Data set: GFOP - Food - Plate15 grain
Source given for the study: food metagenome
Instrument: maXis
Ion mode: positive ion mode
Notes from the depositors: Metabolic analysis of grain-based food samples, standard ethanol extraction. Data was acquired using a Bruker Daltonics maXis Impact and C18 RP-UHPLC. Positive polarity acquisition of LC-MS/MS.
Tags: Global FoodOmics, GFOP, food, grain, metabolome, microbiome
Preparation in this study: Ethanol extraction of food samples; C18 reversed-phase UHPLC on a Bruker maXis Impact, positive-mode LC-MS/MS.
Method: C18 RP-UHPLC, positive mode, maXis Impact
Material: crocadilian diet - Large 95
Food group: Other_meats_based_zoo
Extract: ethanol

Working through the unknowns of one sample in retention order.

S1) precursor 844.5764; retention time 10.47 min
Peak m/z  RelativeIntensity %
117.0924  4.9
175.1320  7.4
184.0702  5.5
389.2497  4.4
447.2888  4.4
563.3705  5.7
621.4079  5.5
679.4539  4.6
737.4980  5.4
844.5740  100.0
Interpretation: Not annotated.

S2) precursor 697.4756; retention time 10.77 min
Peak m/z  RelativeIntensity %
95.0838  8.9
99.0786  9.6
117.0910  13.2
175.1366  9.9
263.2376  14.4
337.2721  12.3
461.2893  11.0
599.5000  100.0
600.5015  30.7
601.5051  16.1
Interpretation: Precursor loses H3PO4 to 599.5000.

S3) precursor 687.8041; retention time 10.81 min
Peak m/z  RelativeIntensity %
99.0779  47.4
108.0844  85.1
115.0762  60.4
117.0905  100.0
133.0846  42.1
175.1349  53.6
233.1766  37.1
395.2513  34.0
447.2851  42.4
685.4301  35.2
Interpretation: Low-mass fragments fit 115.0762 C6H11O2+.
